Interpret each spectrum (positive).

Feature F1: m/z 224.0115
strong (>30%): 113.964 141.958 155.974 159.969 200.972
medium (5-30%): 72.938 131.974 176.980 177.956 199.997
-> Reads as inorganic or metal-containing ion. Estimated probability 0.80. Retention time: 6.2 min.

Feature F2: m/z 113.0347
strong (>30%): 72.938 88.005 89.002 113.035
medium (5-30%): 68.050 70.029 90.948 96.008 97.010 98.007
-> Ion formula C4H5N2O2+; adduct and structure open. Some main peaks are unassigned, so the spectrum may be mixed. Retention time: 6.1 min.

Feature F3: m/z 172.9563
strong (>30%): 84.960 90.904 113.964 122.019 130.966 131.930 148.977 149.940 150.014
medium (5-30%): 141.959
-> Reads as inorganic or metal-containing ion. Estimated probability 0.80. Retention time: 6.1 min.

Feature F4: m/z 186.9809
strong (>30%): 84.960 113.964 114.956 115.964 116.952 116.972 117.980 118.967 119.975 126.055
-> Reads as inorganic or metal-containing ion. Estimated probability 0.80. Retention time: 6.2 min.

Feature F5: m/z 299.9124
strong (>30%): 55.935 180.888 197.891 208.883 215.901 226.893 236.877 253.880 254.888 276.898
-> Reads as inorganic or metal-containing ion. Estimated probability 0.80. Retention time: 6.2 min.

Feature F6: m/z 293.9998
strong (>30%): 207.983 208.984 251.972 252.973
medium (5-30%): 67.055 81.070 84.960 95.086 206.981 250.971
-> By mass alone: 81.070 C6H9+, 67.055 C5H7+. Retention time: 6.1 min.

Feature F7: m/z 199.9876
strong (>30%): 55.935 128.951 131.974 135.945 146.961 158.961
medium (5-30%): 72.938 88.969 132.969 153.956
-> Reads as inorganic or metal-containing ion. Estimated probability 0.80. Retention time: 6.1 min.

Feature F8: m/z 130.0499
strong (>30%): 84.045 [C4H6NO+ loss of CH2O2] 86.097
medium (5-30%): 69.070 84.081 128.042 130.050 [C5H8NO3+ (precursor)]
weak (<5%): 56.050 [C3H6N+ loss of C2H2O3] 82.066 85.048 128.070
-> Likely Pyroglutamic acid, O=C1CCC(C(=O)O)N1 or a close isomer (C5H7NO3, [M+H]+). Likely class: Carboxylic acids and derivatives. Estimated probability 0.77. Retention time: 6.2 min.
Ranked candidates for C5H7NO3 [M+H]+: Pyroglutamic acid, O=C1CCC(C(=O)O)N1: 0.41; 4-hydroxy-2,3-dihydro-1H-pyrrole-2-carboxylic acid, O=C(O)C1CC(O)=CN1: 0.03; none of these: 0.56

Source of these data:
Instrument: Q Exactive Plus
Study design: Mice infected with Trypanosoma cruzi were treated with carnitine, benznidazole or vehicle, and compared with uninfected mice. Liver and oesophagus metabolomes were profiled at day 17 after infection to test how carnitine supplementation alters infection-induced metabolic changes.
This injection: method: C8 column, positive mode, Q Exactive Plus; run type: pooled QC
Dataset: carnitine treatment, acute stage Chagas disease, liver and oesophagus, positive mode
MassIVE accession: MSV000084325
